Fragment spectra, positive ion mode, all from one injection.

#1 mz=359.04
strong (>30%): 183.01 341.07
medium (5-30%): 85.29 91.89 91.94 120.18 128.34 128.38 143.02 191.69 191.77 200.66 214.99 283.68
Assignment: Tentative composition C12H16KO10+. Another ion of the same compound would help confirm this. Observed at 1.5 min.

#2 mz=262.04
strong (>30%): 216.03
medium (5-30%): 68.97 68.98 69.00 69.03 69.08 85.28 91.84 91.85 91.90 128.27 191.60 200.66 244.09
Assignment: Tentative composition C9H12NO6S+. A better scan would help confirm this. Observed at 1.1 min.

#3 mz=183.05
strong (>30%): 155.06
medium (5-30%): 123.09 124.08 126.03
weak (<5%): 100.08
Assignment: Likely 1-methyluric acid, Cn1c(=O)[nH]c2[nH]c(=O)[nH]c2c1=O (C6H6N4O3, [M+H]+). A better scan would help confirm this. (p = 0.71). Observed at 1.7 min.
Possible structures for C6H6N4O3 [M+H]+ (probability): 1-methyluric acid, Cn1c(=O)[nH]c2[nH]c(=O)[nH]c2c1=O 71%; 3-methyl-4,9-dihydropurine-2,6,8-trione, CN1C(=O)NC(=O)C2=NC(=O)NC21 5%; CN1C(=O)NC(=N)C(=NC=O)C1=O 3%; not listed 21%

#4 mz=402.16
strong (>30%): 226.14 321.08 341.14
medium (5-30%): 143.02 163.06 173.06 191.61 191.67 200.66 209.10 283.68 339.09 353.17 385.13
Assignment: Tentative composition C14H28NO12+. A better scan would help confirm this. (p = 0.83). Observed at 1.4 min.

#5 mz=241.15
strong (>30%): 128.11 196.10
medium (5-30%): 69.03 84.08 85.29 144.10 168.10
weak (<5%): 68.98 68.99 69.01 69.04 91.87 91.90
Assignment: Tentative composition C12H21N2O3+. A better scan would help confirm this. (p = 0.85). Observed at 1.5 min.

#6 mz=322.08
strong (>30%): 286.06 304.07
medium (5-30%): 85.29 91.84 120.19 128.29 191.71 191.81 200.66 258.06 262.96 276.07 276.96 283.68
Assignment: Ion C11H16NO10+, likely [M+H]+ of C11H15NO10; structure open. A better scan would help confirm this. (p = 0.83). Observed at 1.1 min.

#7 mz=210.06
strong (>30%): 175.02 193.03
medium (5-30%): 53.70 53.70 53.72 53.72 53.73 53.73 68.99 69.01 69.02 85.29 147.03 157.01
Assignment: Tentative composition C6H12NO7+. A better scan would help confirm this. (p = 0.74). Observed at 1.1 min.
Possible structures for C6H8O7 [M+NH4]+ (probability): Citric acid, O=C(O)CC(O)(CC(=O)O)C(=O)O 15%; not listed 85%

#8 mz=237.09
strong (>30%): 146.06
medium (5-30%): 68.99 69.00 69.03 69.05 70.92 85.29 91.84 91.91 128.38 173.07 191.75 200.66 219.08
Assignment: Tentative composition C11H13N2O4+. A better scan would help confirm this. Observed at 1.4 min.

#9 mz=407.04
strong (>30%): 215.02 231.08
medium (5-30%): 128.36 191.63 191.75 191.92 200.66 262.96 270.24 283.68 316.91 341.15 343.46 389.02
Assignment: Tentative composition C12H16NaO14+. Another ion of the same compound would help confirm this. Observed at 1.1 min.

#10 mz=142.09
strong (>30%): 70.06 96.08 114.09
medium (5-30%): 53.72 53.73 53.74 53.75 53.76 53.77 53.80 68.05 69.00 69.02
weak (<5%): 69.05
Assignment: Ion formula C7H12NO2+; adduct and structure open. A better scan would help confirm this. (p = 0.94). Observed at 1.1 min.

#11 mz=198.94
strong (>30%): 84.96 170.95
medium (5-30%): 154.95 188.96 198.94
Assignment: Likely inorganic or metal-containing ion. A better scan would help confirm this. (p = 0.67). Observed at 0.9 min.

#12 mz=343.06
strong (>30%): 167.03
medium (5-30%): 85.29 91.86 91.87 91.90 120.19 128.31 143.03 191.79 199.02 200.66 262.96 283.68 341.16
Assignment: Tentative composition C12H16NaO10+. A better scan would help confirm this. (p = 0.84). Observed at 1.1 min.

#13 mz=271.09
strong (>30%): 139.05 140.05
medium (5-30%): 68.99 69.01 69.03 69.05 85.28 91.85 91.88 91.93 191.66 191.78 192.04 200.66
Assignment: Tentative composition C11H15N2O6+. A better scan would help confirm this. Observed at 1.5 min.

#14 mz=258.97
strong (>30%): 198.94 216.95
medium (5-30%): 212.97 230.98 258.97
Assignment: Likely inorganic or metal-containing ion. A better scan would help confirm this. (p = 0.76). Observed at 0.9 min.

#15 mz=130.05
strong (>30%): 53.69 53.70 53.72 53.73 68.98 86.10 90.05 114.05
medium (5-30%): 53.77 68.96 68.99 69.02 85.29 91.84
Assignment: Ion formula C5H8NO3+; adduct and structure open. A better scan would help confirm this. Observed at 1.1 min.

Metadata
MS platform: LTQ Orbitrap
Run type: pooled QC
Method: positive ionization, DDA, LTQ Orbitrap
Project: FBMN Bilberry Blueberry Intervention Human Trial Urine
